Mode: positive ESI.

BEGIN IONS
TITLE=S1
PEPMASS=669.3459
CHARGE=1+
669.3450 100 C32H54NaO13+ (precursor)
491.2981 53 C26H44NaO7+
489.2815 12 C26H42NaO7+
238.1415 2
89.9407 2
END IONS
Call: Ion formula probably C32H54NaO13+. (p = 0.56). It comes off at 5.5 min.

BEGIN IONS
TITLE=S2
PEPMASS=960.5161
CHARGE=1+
437.3412 100 C30H45O2+
191.1792 23 C14H23+
455.3517 20 C30H47O3+
259.1690 11 C17H23O2+
409.3452 11 C29H45O+
201.1638 10 C15H21+
391.3358 10 C29H43+
249.1486 8 C15H21O3+
203.1790 7 C15H23+
177.1637 7 C13H21+
149.1324 6 C11H17+
205.1943 6 C15H25+
287.2002 6 C19H27O2+
247.1692 5 C16H23O2+
137.1328 5 C10H17+
299.2018 4
95.0861 4 C7H11+
245.1525 4
213.1641 4
189.1638 3
135.1172 3
123.1171 3
END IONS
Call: [M+NH4]+ of C47H74O19; probably CC1(C)CCC2(C(=O)OC3OC(CO)C(O)C(O)C3O)C(O)CC3(C)C(=CCC4C5(C)CCC(OC6OC(C(=O)O)C(OC7OCC(O)C(O)C7O)C(O)C6O)C(C)(C)C5CCC43C)C2C1 or a near isomer. (p = 0.86). It comes off at 5.5 min.

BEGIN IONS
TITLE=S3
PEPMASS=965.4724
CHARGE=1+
657.3970 100
965.4720 68 C47H74NaO19+ (precursor)
331.0632 53 C11H16NaO10+
173.0422 50 C5H10NaO5+
639.3856 5 C36H56NaO8+
185.0421 5 C6H10NaO5+
833.4210 4
745.9451 4
336.7199 4
336.6862 4
237.9609 3
153.9254 3
77.0412 2
END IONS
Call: [M+Na]+ of C47H74O19; a weak lead is CC1(C)CCC2(C(=O)OC3OC(CO)C(O)C(O)C3O)CCC3(C)C(=CCC4C5(C)CCC(OC6OC(C(=O)O)C(O)C(OC7OCC(O)C(O)C7O)C6O)C(C)(CO)C5CCC43C)C2C1 or something close to it. Likely class: Prenol lipids. (p = 0.52). It comes off at 5.5 min.

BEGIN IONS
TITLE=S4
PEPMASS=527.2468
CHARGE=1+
527.2460 100 C24H40NaO11+ (precursor)
483.2562 35 C23H40NaO9+
509.2352 19 C24H38NaO10+
465.2464 9 C23H38NaO8+
441.2446 7 C21H38NaO8+
279.1931 7 C15H28NaO3+
147.0050 5 C6H4NaO3+
289.0513 3
121.0260 2 C5H6NaO2+
173.0213 2 C8H6NaO3+
423.2360 2
377.0471 2
261.1829 1
407.0155 1
390.4233 1
301.1483 1
297.1182 1
215.8081 1
END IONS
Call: C24H40NaO11+; most likely C24H40O11 as [M+Na]+. No structure assigned. (p = 0.72). It comes off at 5.5 min.

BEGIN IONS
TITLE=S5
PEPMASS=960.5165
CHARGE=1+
437.3412 100 C30H45O2+
455.3503 29 C30H47O3+
191.1794 24 C14H23+
409.3438 22
203.1792 21 C15H23+
410.3515 20
189.1634 15 C14H21+
391.3362 15 C29H43+
145.0494 15 C6H9O4+
149.1327 14 C11H17+
177.1638 12 C13H21+
201.1635 11 C15H21+
438.3440 11
109.1014 11 C8H13+
247.1690 10 C16H23O2+
259.1703 10 C17H23O2+
85.0292 9 C4H5O2+
287.2010 9 C19H27O2+
249.1853 9 C16H25O2+
127.0391 9 C6H7O3+
95.0859 8 C7H11+
215.1783 8
END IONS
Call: [M+NH4]+ of C47H74O19; a weak lead is CC1(C)CCC2(C(=O)O)CCC3(C)C(=CCC4C5(C)CCC(OC6OC(C(=O)O)C(O)C(O)C6OC6OC(CO)C(O)C(O)C6OC6OCC(O)C(O)C6O)C(C)(CO)C5CCC43C)C2C1 or something close to it. (p = 0.51). It comes off at 5.6 min.
Candidates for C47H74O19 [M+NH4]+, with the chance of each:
0.07 CC1(C)CCC2(C(=O)O)CCC3(C)C(=CCC4C5(C)CCC(OC6OC(C(=O)O)C(O)C(O)C6OC6OC(CO)C(O)C(O)C6OC6OCC(O)C(O)C6O)C(C)(CO)C5CCC43C)C2C1
0.03 gordonoside K, CC1(C)CCC2(C(=O)OC3OC(CO)C(O)C(O)C3O)C(O)CC3(C)C(=CCC4C5(C)CCC(OC6OC(C(=O)O)C(O)C(OC7OCC(O)C(O)C7O)C6O)C(C)(C)C5CCC43C)C2C1
0.90 not listed

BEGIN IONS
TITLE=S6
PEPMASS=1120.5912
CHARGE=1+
439.3568 100 C30H47O2+
191.1793 56 C14H23+
85.0289 38 C4H5O2+
203.1793 24 C15H23+
145.0495 21 C6H9O4+
205.1950 20 C15H25+
129.0547 20 C6H9O3+
247.1689 16 C16H23O2+
393.3510 13 C29H45+
127.0390 12 C6H7O3+
249.1846 11 C16H25O2+
147.0651 10 C6H11O4+
201.1636 9 C15H21+
189.1637 8 C14H21+
217.1949 8 C16H25+
163.0600 7 C6H11O5+
97.0288 7 C5H5O2+
261.1847 6 C17H25O2+
309.1178 6 C12H21O9+
235.1689 6 C15H23O2+
111.0443 5 C6H7O2+
149.1326 5 C11H17+
END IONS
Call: [M+NH4]+ of C54H86O23; a weak lead is CC1OC(OC2C(CO)OC(OC(=O)C34CCC(C)(C)CC3C3=CCC5C6(C)CCC(OC7OC(C(=O)O)C(O)C(O)C7OC7OC(CO)C(O)C(O)C7O)C(C)(C)C6CCC5(C)C3(C)CC4)C(O)C2O)C(O)C(O)C1O or something close to it. (p = 0.53). It comes off at 5.6 min.
Candidates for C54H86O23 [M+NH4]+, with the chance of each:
0.21 Cyaonoside A, CC1OC(OC2C(O)C(C(=O)O)OC(OC3CCC4(C)C(CCC5(C)C4CC=C4C6CC(C)(C)CCC6(C(=O)OC6OC(CO)C(O)C(O)C6O)CCC45C)C3(C)C)C2OC2OC(CO)C(O)C(O)C2O)C(O)C(O)C1O
0.19 CC1OC(OC2C(OC3C(OC4CCC5(C)C(CCC6(C)C5CC=C5C7CC(C)(C)CCC7(C(=O)OC7OC(CO)C(O)C(O)C7O)CCC56C)C4(C)C)OC(C(=O)O)C(O)C3O)OC(CO)C(O)C2O)C(O)C(O)C1O
0.09 CC1OC(OC2C(O)C(CO)OC(OC3C(OC4CCC5(C)C(CCC6(C)C5CC=C5C7CC(C)(C)CCC7(C(=O)OC7OC(CO)C(O)C(O)C7O)CCC56C)C4(C)C)OC(C(=O)O)C(O)C3O)C2O)C(O)C(O)C1O
0.06 CC1OC(OC2C(CO)OC(OC(=O)C34CCC(C)(C)CC3C3=CCC5C6(C)CCC(OC7OC(C(=O)O)C(O)C(O)C7OC7OC(CO)C(O)C(O)C7O)C(C)(C)C6CCC5(C)C3(C)CC4)C(O)C2O)C(O)C(O)C1O
0.45 not listed

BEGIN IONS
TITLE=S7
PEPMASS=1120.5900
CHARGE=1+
439.3568 100 C30H47O2+
191.1793 52 C14H23+
85.0289 35 C4H5O2+
145.0495 23 C6H9O4+
205.1949 22 C15H25+
203.1792 22 C15H23+
129.0547 18 C6H9O3+
393.3516 16 C29H45+
247.1692 15 C16H23O2+
127.0394 9 C6H7O3+
249.1845 8 C16H25O2+
97.0287 8 C5H5O2+
163.0597 7 C6H11O5+
147.0651 7 C6H11O4+
189.1640 7 C14H21+
309.1184 7 C12H21O9+
261.1846 6 C17H25O2+
95.0861 6 C7H11+
273.0968 6 C12H17O7+
217.1952 5 C16H25+
201.1642 5 C15H21+
111.0445 5 C6H7O2+
END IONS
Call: [M+NH4]+ of C54H86O23; a weak lead is CC1OC(OC2C(CO)OC(OC(=O)C34CCC(C)(C)CC3C3=CCC5C6(C)CCC(OC7OC(C(=O)O)C(O)C(O)C7OC7OC(CO)C(O)C(O)C7O)C(C)(C)C6CCC5(C)C3(C)CC4)C(O)C2O)C(O)C(O)C1O or something close to it. Likely class: Prenol lipids. (p = 0.53). It comes off at 5.6 min.
Candidates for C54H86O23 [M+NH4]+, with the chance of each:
0.21 Cyaonoside A, CC1OC(OC2C(O)C(C(=O)O)OC(OC3CCC4(C)C(CCC5(C)C4CC=C4C6CC(C)(C)CCC6(C(=O)OC6OC(CO)C(O)C(O)C6O)CCC45C)C3(C)C)C2OC2OC(CO)C(O)C(O)C2O)C(O)C(O)C1O
0.19 CC1OC(OC2C(OC3C(OC4CCC5(C)C(CCC6(C)C5CC=C5C7CC(C)(C)CCC7(C(=O)OC7OC(CO)C(O)C(O)C7O)CCC56C)C4(C)C)OC(C(=O)O)C(O)C3O)OC(CO)C(O)C2O)C(O)C(O)C1O
0.09 CC1OC(OC2C(O)C(CO)OC(OC3C(OC4CCC5(C)C(CCC6(C)C5CC=C5C7CC(C)(C)CCC7(C(=O)OC7OC(CO)C(O)C(O)C7O)CCC56C)C4(C)C)OC(C(=O)O)C(O)C3O)C2O)C(O)C(O)C1O
0.06 CC1OC(OC2C(CO)OC(OC(=O)C34CCC(C)(C)CC3C3=CCC5C6(C)CCC(OC7OC(C(=O)O)C(O)C(O)C7OC7OC(CO)C(O)C(O)C7O)C(C)(C)C6CCC5(C)C3(C)CC4)C(O)C2O)C(O)C(O)C1O
0.45 not listed

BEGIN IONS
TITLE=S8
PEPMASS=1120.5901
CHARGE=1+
439.3568 100 C30H47O2+
191.1793 59 C14H23+
85.0289 41 C4H5O2+
205.1950 29 C15H25+
203.1794 27 C15H23+
247.1691 21 C16H23O2+
145.0495 21 C6H9O4+
129.0546 19 C6H9O3+
393.3505 18 C29H45+
147.0651 12 C6H11O4+
127.0389 12 C6H7O3+
261.1839 10 C17H25O2+
249.1840 10 C16H25O2+
163.0600 8 C6H11O5+
97.0289 7 C5H5O2+
95.0860 7 C7H11+
309.1177 6 C12H21O9+
235.1692 6 C15H23O2+
411.3623 6 C29H47O+
149.1325 6 C11H17+
189.1638 6 C14H21+
111.0442 5 C6H7O2+
END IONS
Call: [M+NH4]+ of C54H86O23; a weak lead is CC1OC(OC2C(CO)OC(OC(=O)C34CCC(C)(C)CC3C3=CCC5C6(C)CCC(OC7OC(C(=O)O)C(O)C(O)C7OC7OC(CO)C(O)C(O)C7O)C(C)(C)C6CCC5(C)C3(C)CC4)C(O)C2O)C(O)C(O)C1O or something close to it. (p = 0.53). It comes off at 5.6 min.
Candidates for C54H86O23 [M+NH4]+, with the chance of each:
0.21 Cyaonoside A, CC1OC(OC2C(O)C(C(=O)O)OC(OC3CCC4(C)C(CCC5(C)C4CC=C4C6CC(C)(C)CCC6(C(=O)OC6OC(CO)C(O)C(O)C6O)CCC45C)C3(C)C)C2OC2OC(CO)C(O)C(O)C2O)C(O)C(O)C1O
0.19 CC1OC(OC2C(OC3C(OC4CCC5(C)C(CCC6(C)C5CC=C5C7CC(C)(C)CCC7(C(=O)OC7OC(CO)C(O)C(O)C7O)CCC56C)C4(C)C)OC(C(=O)O)C(O)C3O)OC(CO)C(O)C2O)C(O)C(O)C1O
0.09 CC1OC(OC2C(O)C(CO)OC(OC3C(OC4CCC5(C)C(CCC6(C)C5CC=C5C7CC(C)(C)CCC7(C(=O)OC7OC(CO)C(O)C(O)C7O)CCC56C)C4(C)C)OC(C(=O)O)C(O)C3O)C2O)C(O)C(O)C1O
0.06 CC1OC(OC2C(CO)OC(OC(=O)C34CCC(C)(C)CC3C3=CCC5C6(C)CCC(OC7OC(C(=O)O)C(O)C(O)C7OC7OC(CO)C(O)C(O)C7O)C(C)(C)C6CCC5(C)C3(C)CC4)C(O)C2O)C(O)C(O)C1O
0.45 not listed

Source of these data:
Source: Nematanthus
MS platform: Orbitrap Fusion
This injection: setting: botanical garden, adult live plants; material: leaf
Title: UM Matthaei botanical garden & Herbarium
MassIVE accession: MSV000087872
